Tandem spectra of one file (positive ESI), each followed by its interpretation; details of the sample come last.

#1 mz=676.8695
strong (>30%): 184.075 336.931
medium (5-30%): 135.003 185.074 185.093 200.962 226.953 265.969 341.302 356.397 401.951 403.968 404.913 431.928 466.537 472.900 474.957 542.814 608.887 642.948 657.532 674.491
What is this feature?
Reads as inorganic or metal-containing ion. Eluted at 9.7 min.

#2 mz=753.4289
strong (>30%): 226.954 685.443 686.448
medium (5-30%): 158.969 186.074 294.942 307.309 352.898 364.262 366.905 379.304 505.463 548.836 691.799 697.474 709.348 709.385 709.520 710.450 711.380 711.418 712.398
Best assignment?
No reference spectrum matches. No confident formula. Mass differences fit C2H2O to 711.418, C3H6 to 711.380. Eluted at 11.3 min.

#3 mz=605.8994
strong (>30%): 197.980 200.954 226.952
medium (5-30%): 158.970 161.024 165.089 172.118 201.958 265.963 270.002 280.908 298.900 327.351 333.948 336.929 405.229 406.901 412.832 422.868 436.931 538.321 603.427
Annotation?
Reads as inorganic or metal-containing ion. Eluted at 10.9 min.

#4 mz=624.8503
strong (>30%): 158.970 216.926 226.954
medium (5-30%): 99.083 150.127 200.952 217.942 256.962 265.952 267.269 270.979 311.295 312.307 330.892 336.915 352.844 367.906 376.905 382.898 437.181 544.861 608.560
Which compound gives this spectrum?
Reads as inorganic or metal-containing ion. Eluted at 10.6 min.

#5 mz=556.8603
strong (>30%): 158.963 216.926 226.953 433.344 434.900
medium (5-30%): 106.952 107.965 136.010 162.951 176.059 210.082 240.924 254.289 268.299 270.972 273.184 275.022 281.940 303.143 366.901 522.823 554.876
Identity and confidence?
Reads as inorganic or metal-containing ion. Eluted at 12.6 min.

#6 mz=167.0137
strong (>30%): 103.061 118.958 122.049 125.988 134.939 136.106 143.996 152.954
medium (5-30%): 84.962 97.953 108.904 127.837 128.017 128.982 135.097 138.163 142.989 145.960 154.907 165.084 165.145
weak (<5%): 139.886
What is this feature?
Reads as inorganic or metal-containing ion. Eluted at 13.3 min.

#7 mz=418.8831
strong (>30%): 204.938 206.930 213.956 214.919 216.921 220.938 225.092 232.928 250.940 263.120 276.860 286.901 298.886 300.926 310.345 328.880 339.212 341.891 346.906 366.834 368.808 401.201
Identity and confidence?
Reads as inorganic or metal-containing ion. Eluted at 13.3 min.

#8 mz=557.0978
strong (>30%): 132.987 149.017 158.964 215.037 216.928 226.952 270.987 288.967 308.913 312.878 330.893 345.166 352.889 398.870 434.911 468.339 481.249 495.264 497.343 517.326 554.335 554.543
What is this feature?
Reads as inorganic or metal-containing ion. Eluted at 10.5 min.

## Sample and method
Sample origin: Homo sapiens
Acquired on: maXis
Study design: Mucus samples from cystic fibrosis patients (paired lung and sinus), non-CF sinusitis patients and healthy controls were profiled by LC-MS/MS. The design allows comparing sample site (lung vs sinus) within patients.
Preparation in this study: Mucus samples analysed by UPLC-MS/MS on a maXis QTOF instrument.
Sample metadata: material: sinus mucus
Data set: CF sinusitis samples
